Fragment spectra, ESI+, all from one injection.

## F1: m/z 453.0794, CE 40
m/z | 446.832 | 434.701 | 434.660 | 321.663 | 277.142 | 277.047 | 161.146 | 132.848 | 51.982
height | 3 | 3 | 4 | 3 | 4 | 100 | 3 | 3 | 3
ion | - | - | - | - | - | C15H10NaO4+ | - | - | -
Result: C21H18NaO10+; most likely C21H18O10 as [M+Na]+. No structure assigned. A better scan would help confirm this. Estimated probability 0.88.

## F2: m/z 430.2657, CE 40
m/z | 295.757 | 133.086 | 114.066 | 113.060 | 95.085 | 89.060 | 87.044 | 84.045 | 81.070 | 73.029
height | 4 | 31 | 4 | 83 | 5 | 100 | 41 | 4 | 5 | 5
ion | - | C6H13O3+ | - | C6H9O2+ | C7H11+ | C4H9O2+ | C4H7O2+ | - | C6H9+ | C3H5O2+
Result: C18H40NO10+; most likely C18H36O10 as [M+NH4]+. No structure assigned. A better scan would help confirm this. Estimated probability 0.86.

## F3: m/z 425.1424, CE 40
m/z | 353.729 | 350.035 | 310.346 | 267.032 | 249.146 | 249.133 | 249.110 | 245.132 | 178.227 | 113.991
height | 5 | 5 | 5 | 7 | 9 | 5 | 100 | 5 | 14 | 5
ion | - | - | - | C6H12NaO10+ | C13H22NaO3+ | - | C12H18NaO4+ | - | - | -
Result: Best ion formula, uncertain: C18H26NaO10+. Estimated probability 0.87.

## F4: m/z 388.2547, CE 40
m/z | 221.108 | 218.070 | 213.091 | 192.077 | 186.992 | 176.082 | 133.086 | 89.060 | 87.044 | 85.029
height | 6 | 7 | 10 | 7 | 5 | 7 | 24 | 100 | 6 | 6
ion | - | - | - | - | - | - | C6H13O3+ (*CCOCCOCCO) | C4H9O2+ (*CCOCCO) | C4H7O2+ | C4H5O2+
Result: Likely Octaethylene glycol, OCCOCCOCCOCCOCCOCCOCCOCCO (C16H34O9, [M+NH4]+). Class: Organooxygen compounds. Estimated probability 0.83.
Possible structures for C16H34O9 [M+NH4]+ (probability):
- Octaethylene glycol, OCCOCCOCCOCCOCCOCCOCCOCCO: 83%
- not listed: 17%

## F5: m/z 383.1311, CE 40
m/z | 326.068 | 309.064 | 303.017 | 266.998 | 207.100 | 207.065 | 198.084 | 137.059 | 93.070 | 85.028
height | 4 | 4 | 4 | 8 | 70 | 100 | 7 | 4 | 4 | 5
ion | - | - | - | - | C10H16NaO3+ | C11H11O4+ | - | C8H9O2+ | C7H9+ | C4H5O2+
Result: C16H24NaO9+; most likely C16H24O9 as [M+Na]+. No structure assigned. Estimated probability 0.88.

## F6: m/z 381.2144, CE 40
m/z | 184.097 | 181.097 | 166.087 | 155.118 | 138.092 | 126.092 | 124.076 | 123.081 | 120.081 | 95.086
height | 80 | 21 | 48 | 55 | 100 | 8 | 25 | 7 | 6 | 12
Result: Low-mass fragments fit 166.087 C9H12NO2+, 155.118 C8H15N2O+, 138.092 C8H12NO+, 126.092 C7H12NO+, 124.076 C7H10NO+, 123.081 C8H11O+, 120.081 C8H10N+, 95.086 C7H11+.

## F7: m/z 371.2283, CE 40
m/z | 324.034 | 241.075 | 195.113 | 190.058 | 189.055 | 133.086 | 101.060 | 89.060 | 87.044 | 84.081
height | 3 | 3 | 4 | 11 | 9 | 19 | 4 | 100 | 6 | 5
ion | - | - | - | - | - | C6H13O3+ (*CCOCCOCCO) | - | C4H9O2+ (*CCOCCO) | C4H7O2+ | -
Result: Likely Octaethylene glycol, OCCOCCOCCOCCOCCOCCOCCOCCO (C16H34O9, [M+H]+). Class: Organooxygen compounds. Estimated probability 0.76.
Possible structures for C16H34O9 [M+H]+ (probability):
- Octaethylene glycol, OCCOCCOCCOCCOCCOCCOCCOCCO: 76%
- not listed: 24%

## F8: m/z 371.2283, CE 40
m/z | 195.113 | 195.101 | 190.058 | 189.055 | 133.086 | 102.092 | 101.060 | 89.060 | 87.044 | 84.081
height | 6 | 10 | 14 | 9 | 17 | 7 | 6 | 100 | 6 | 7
ion | - | C11H15O3+ | - | - | C6H13O3+ | - | C5H9O2+ | C4H9O2+ | C4H7O2+ | -
Result: Tentatively Octaethylene glycol, OCCOCCOCCOCCOCCOCCOCCOCCO (C16H34O9, [M+H]+). Estimated probability 0.65.
Possible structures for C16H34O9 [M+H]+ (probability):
- Octaethylene glycol, OCCOCCOCCOCCOCCOCCOCCOCCO: 65%
- not listed: 35%

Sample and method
Species named by the depositors: Homo sapiens
Dataset: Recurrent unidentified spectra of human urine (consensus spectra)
